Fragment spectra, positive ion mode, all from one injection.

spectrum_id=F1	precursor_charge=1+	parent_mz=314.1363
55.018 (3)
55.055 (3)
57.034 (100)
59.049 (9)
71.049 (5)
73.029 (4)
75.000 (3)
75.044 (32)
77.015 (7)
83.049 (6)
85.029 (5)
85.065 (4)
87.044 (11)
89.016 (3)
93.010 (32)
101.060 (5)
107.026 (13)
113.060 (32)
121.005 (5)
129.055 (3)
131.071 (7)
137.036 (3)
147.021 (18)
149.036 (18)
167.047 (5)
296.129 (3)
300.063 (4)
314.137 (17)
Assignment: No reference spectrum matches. Ranked ion formulas (unconfirmed): C11H25NO7P+, score 0.88. If right, neutral C11H24NO7P, [M+H]+. If C11H25NO7P+: assigned ions: 167.047 C5H12O4P+, 149.036 C5H10O3P+, 147.021 C5H8O3P+, 131.071 C6H11O3+, 121.005 C3H6O3P+, 113.060 C6H9O2+, 101.060 C5H9O2+, 87.044 C4H7O2+, 85.065 C5H9O+, 85.029 C4H5O2+, 83.049 C5H7O+, 75.044 C3H7O2+, 73.029 C3H5O2+, 71.049 C4H7O+, 59.049 C3H7O+, 57.034 C3H5O+. Eluted at 12.3 min.

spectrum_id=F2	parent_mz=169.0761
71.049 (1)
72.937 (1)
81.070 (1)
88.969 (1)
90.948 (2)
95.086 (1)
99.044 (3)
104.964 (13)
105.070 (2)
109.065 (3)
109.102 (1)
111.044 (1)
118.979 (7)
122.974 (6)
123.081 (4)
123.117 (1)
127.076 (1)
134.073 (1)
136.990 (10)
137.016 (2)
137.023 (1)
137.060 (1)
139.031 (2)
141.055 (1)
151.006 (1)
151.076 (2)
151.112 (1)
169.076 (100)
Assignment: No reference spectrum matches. Formula: undetermined. Fragments with one fitting formula: 105.070 C8H9+, 95.086 C7H11+, 81.070 C6H9+. Eluted at 11.6 min.

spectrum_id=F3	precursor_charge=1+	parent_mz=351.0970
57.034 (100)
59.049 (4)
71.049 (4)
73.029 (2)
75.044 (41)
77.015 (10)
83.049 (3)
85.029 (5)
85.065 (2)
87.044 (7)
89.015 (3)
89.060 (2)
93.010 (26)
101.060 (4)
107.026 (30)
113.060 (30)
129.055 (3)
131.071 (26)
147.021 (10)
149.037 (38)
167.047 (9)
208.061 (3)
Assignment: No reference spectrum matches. Formula: undetermined. Fragments with one fitting formula: 131.071 C6H11O3+, 113.060 C6H9O2+, 87.044 C4H7O2+, 75.044 C3H7O2+, 57.034 C3H5O+. Eluted at 12.0 min.

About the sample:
Mass spectrometer: Q Exactive HF
Sample: method: LC-HRMS Q Exactive HF, positive mode; extract: solid-phase extraction (HLB disk), acetonitrile/water 10:90; setting: river, Luxembourg monitoring; material: river surface water
Dataset: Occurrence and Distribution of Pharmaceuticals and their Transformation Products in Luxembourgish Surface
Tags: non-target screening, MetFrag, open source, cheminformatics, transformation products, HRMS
